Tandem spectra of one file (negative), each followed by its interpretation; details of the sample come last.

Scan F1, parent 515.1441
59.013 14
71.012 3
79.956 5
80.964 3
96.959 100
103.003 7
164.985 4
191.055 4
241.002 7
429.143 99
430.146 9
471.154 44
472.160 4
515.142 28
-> Ion formula probably C19H31O14S-. Estimated probability 0.70. Energy setting: 27.5.
Assigned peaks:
m/z 241.002 C6H9O8S-
m/z 429.143 C16H29O11S- (loss of C3H2O3)
m/z 471.154 C18H31O12S- (loss of CO2)
m/z 515.142 precursor

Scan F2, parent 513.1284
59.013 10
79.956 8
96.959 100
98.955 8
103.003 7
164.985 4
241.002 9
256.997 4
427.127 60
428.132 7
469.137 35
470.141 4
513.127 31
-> C19H29O14S-; most likely C19H30O14S as [M-H]-. No structure assigned. Energy setting: 27.5.

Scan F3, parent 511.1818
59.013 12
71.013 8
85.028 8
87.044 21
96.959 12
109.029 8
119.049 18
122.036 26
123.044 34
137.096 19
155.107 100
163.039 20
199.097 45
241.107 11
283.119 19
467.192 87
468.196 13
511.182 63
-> Fragments with one fitting formula: 122.036 C5H4N3O-. Energy setting: 27.5.

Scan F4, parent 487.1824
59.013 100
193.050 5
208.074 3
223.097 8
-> Ion formula probably C22H31O12-. Energy setting: 27.5.

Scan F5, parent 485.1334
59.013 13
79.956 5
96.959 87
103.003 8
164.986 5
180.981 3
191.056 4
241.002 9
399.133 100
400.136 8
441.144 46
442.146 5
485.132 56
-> Losses from the precursor: CO2 to 441.144, C3H2O3 to 399.133. Energy setting: 27.5.

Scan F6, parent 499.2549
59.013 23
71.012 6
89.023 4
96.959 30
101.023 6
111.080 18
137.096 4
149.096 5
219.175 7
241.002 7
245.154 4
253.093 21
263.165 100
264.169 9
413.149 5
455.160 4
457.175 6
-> C25H39O10-; most likely C25H40O10 as [M-H]-. No structure assigned. Estimated probability 0.85. Energy setting: 27.5.
Assigned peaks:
m/z 219.175 C15H23O-
m/z 253.093 C9H17O8-
m/z 263.165 C16H23O3-

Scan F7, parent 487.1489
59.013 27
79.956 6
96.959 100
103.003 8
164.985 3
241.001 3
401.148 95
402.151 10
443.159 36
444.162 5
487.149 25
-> Losses from the precursor: CO2 to 443.159, C3H2O3 to 401.148. Energy setting: 27.5.

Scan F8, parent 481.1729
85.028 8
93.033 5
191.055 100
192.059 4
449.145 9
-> Ranked ion formulas (unconfirmed): C24H25N4O7- (score 0.12, explains 85%). Energy setting: 27.5.

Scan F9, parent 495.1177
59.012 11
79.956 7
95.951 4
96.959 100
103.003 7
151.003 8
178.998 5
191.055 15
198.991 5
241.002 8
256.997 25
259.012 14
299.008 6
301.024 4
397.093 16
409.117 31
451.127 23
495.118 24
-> Ion formula probably C19H27O13S-. Energy setting: 27.5.

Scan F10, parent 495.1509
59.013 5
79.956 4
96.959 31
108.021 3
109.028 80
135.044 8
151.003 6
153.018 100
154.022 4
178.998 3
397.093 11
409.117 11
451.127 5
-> C23H27O12-; most likely C23H28O12 as [M-H]-. No structure assigned. Energy setting: 27.5.

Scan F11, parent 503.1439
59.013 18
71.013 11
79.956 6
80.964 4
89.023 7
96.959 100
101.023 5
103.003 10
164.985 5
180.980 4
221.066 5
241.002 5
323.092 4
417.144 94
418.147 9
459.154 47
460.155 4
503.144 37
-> C18H31O14S-; most likely C18H32O14S as [M-H]-. No structure assigned. Estimated probability 0.70. Energy setting: 27.5.
Assigned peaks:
m/z 221.066 C8H13O7-
m/z 241.002 C6H9O8S-
m/z 417.144 C15H29O11S- (loss of C3H2O3)
m/z 459.154 C17H31O12S- (loss of CO2)
m/z 503.144 precursor

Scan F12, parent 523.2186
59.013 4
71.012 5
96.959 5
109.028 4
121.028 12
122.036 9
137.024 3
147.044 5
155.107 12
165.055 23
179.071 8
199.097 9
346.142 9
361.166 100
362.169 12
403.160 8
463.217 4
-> Losses from the precursor: C6H10O5 to 361.166. Fragments with one fitting formula: 122.036 C5H4N3O-. Energy setting: 27.5.

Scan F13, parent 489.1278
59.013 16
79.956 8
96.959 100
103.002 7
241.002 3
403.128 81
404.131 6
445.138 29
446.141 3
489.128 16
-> Ion formula probably C17H29O14S-. Energy setting: 27.5.

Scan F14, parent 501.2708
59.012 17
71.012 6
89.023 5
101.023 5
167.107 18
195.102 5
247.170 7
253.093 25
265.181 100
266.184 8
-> Ion formula probably C25H41O10-. Estimated probability 0.51. Energy setting: 27.5.
Assigned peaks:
m/z 247.170 C16H23O2-
m/z 253.093 C9H17O8-
m/z 265.181 C16H25O3-

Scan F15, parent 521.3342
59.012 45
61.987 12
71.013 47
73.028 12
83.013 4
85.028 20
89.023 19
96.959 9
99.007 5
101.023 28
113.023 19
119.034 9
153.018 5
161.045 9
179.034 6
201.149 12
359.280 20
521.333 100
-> Ranked ion formulas (unconfirmed): C27H45N4O6- (score 0.15, explains 88%). Energy setting: 27.5.

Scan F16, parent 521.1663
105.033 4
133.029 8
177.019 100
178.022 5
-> Unknown. Energy setting: 27.5.

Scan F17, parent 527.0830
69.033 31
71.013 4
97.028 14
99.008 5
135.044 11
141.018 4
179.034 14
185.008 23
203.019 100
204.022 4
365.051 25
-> Tentatively O=C(C=Cc1ccc(O)c(O)c1)OC1C=C(C(=O)O)OC(C(=O)O)C1OC(=O)C=Cc1ccc(O)c(O)c1 or a related isomer (C25H20O13, [M-H]-). Class: Carboxylic acids and derivatives. Estimated probability 0.52. Energy setting: 27.5.
Structure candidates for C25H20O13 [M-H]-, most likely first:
O=C(C=Cc1ccc(O)c(O)c1)OC1C=C(C(=O)O)OC(C(=O)O)C1OC(=O)C=Cc1ccc(O)c(O)c1 0.34
other 0.66
Assigned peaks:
m/z 203.019 C7H7O7-
m/z 365.051 C16H13O10-

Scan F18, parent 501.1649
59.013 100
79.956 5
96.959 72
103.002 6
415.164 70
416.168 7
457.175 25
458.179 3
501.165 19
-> Losses from the precursor: CO2 to 457.175, C3H2O3 to 415.164. Energy setting: 27.5.

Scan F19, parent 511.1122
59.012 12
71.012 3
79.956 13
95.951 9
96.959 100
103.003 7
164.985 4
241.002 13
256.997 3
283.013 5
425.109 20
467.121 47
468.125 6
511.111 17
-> C19H27O14S-; most likely C19H28O14S as [M-H]-. No structure assigned. Energy setting: 27.5.

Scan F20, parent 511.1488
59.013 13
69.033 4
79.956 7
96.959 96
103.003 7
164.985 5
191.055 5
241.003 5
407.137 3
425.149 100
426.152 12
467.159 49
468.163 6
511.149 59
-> Losses from the precursor: CO2 to 467.159, C3H2O3 to 425.149. Energy setting: 27.5.

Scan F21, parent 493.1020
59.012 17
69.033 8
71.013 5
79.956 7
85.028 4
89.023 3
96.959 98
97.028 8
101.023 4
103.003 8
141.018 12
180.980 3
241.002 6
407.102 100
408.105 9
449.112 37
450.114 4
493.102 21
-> Losses from the precursor: CO2 to 449.112, C3H2O3 to 407.102. Energy setting: 27.5.

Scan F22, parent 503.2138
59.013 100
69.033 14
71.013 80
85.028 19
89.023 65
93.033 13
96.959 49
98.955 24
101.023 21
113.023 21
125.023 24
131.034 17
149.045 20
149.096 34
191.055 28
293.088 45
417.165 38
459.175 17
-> Ion formula probably C23H35O12-. The call may need more than this one scan. Energy setting: 27.5.

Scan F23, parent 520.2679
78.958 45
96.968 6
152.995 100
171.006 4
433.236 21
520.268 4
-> Ion formula probably C24H43NO9P-. The call may need more than this one scan. Energy setting: 27.5.

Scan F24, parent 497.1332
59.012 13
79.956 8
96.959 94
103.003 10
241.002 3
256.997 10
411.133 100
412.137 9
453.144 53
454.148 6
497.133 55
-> Losses from the precursor: CO2 to 453.144, C3H2O3 to 411.133. Energy setting: 27.5.

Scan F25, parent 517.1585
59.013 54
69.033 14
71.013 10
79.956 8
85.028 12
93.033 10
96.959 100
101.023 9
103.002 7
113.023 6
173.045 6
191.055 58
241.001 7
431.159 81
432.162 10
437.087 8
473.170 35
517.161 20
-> Losses from the precursor: CO2 to 473.170, C3H2O3 to 431.159. Energy setting: 27.5.

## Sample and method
Source given for the study: Oenanthe javanica
Mass spectrometer: Q Exactive
Dataset: Reference metabolome of Oenanthe javanica, several tissues, redundant spectra removed
